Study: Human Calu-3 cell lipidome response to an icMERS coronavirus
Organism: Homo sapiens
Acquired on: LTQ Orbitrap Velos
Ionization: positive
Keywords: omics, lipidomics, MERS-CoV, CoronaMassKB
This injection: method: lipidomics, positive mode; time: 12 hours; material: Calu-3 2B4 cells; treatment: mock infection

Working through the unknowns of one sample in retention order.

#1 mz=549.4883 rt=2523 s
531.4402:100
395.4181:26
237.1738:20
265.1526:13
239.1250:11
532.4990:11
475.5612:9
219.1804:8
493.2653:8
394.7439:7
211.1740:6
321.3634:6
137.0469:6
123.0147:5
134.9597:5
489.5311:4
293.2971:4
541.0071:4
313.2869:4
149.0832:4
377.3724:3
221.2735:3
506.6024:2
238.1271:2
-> Composition C35H65O4+; not identified further. A better scan would help confirm this. Much of the strong signal is not assigned to this ion.

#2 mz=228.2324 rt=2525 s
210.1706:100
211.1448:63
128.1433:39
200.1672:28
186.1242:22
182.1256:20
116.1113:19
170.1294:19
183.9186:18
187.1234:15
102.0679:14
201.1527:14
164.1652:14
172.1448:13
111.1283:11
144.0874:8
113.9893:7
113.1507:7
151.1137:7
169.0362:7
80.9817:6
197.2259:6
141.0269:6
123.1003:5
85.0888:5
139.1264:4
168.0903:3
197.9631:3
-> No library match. Formula: undetermined. Low-mass fragments fit 128.1433 C8H18N+.

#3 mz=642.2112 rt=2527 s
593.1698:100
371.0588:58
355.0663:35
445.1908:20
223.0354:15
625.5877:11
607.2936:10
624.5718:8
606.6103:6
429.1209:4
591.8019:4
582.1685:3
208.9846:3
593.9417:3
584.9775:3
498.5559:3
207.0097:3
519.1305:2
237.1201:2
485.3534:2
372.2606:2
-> Reads as siloxane background ion. A better scan would help confirm this. Confidence 0.93.

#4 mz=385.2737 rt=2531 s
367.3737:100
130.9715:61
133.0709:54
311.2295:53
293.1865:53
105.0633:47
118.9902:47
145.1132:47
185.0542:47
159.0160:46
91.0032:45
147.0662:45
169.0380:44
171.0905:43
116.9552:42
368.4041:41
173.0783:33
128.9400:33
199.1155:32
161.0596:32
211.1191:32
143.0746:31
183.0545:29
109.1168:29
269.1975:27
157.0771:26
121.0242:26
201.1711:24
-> Best ion formula, uncertain: C25H37O3+. Much of the strong signal is not assigned to this ion.

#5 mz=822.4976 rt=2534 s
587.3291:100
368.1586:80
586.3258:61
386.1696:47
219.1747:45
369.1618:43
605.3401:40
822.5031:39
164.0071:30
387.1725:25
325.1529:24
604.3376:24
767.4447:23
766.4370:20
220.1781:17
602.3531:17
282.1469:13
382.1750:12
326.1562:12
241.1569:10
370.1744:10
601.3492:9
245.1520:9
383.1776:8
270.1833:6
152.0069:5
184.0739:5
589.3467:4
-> Best ion formula, uncertain: C44H72NO13+. A better scan would help confirm this.

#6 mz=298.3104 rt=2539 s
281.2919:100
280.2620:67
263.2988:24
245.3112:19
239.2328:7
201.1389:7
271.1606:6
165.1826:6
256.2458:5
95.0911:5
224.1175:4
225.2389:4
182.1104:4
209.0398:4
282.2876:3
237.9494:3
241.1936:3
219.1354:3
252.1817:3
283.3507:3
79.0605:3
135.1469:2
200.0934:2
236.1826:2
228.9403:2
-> Best ion formula, uncertain: C19H40NO+.

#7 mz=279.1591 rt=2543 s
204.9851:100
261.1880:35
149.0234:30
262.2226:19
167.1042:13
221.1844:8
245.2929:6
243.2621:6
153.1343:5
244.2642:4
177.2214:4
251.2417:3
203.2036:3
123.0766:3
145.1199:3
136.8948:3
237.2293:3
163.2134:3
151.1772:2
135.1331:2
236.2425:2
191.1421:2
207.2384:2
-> Likely formula C16H22O4 ([M+H]+, ion C16H23O4+). Much of the strong signal is not assigned to this ion.

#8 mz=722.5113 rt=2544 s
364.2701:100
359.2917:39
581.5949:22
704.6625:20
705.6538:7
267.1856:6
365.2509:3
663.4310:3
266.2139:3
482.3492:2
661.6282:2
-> Composition C41H73NO7P+; not identified further. A better scan would help confirm this.

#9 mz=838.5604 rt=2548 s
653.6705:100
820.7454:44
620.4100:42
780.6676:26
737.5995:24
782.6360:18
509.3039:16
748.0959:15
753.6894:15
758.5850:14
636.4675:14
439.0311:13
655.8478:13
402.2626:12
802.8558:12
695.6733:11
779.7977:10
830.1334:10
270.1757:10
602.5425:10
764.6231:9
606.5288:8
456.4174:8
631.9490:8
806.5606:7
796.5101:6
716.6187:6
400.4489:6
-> Best ion formula, uncertain: C46H81NO10P+. Much of the strong signal is not assigned to this ion.

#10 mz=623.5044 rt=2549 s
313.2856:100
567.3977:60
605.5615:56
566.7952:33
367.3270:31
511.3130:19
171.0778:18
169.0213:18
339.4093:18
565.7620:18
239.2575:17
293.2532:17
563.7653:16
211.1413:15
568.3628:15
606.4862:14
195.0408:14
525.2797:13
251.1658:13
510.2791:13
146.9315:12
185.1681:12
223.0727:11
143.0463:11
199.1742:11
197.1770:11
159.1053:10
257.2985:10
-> Best ion formula, uncertain: C41H67O4+. Much of the strong signal is not assigned to this ion.

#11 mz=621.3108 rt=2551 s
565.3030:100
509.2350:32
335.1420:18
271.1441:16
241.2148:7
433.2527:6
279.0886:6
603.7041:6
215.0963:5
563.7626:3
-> Composition C33H51O7P2+; not identified further. A better scan would help confirm this. Much of the strong signal is not assigned to this ion.

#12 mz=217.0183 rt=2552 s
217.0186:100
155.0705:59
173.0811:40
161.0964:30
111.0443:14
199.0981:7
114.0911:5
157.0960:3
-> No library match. Formula: undetermined. Low-mass fragments fit 111.0443 C6H7O2+.

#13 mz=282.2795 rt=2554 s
282.2797:100 C18H36NO+ (precursor)
247.2426:35 C18H31+
265.2531:31 C18H33O+
97.1011:13 C7H13+
135.1171:11 C10H15+
149.1328:11 C11H17+
114.0914:11 C6H12NO+
111.1169:10 C8H15+
128.1072:8 C7H14NO+
95.0854:8 C7H11+
163.1484:7
109.1013:7 C8H13+
121.1013:7 C9H13+
142.1230:6 C8H16NO+
111.0805:5 C7H11O+
100.0757:5 C5H10NO+
156.1386:5 C9H18NO+
177.1643:5
125.0963:5 C8H13O+
139.1120:5 C9H15O+
170.1544:4 C10H20NO+
123.1170:4 C9H15+
191.1800:4
97.0648:4 C6H9O+
184.1700:4 C11H22NO+
153.1277:4 C10H17O+
198.1857:4 C12H24NO+
125.1327:3 C9H17+
-> A weak lead: FA 18:1 amide, C18H35NO, [M+H]+. Confidence 0.61.

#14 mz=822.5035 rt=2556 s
586.4075:100 C33H57NNaO6+
604.4092:47 C35H55N3NaO4+
766.5323:31
368.1669:26
386.1758:19 C25H24NO3+
382.1873:10 C19H28NO7+
325.1751:9 C14H26N2NaO5+
588.4152:5
765.5641:5
270.1736:4
370.3113:3
548.3370:3
601.4855:3
241.1358:2
-> Likely formula C48H69N3O7 ([M+Na]+, ion C48H69N3NaO7+). A better scan would help confirm this. Confidence 0.83.
Candidates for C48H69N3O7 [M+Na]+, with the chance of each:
  CC(C)(C)c1cc(Cn2c(=O)n(Cc3cc(C(C)(C)C)c(O)c(C(C)(C)C)c3)c(=O)n(Cc3cc(C(C)(C)C)c(O)c(C(C)(C)CO)c3)c2=O)cc(C(C)(C)C)c1O (in silico) (0.05)
  CC(C)(C)c1cc(Cn2c(=O)n(Cc3cc(C(C)(C)C)c(O)c(C(C)(C)C)c3)c(=O)n(C(O)c3cc(C(C)(C)C)c(O)c(C(C)(C)C)c3)c2=O)cc(C(C)(C)C)c1O (in silico) (0.03)
  CC(C)(C)c1cc(Cn2c(=O)n(Cc3cc(C(C)(C)C)c(O)c(C(C)(C)C)c3)c(=O)n(Cc3cc(C(C)(C)C)c(O)c(C(C)(C)C)c3O)c2=O)cc(C(C)(C)C)c1O (in silico) (0.03)
  not listed (0.89)

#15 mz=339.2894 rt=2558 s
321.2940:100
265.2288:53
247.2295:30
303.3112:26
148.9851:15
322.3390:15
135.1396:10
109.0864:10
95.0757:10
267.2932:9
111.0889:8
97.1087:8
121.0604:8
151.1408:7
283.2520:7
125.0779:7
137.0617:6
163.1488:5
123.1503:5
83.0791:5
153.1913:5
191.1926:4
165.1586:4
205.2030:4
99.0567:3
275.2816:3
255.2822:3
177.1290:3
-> Composition C21H39O3+; not identified further. A better scan would help confirm this. Much of the strong signal is not assigned to this ion.
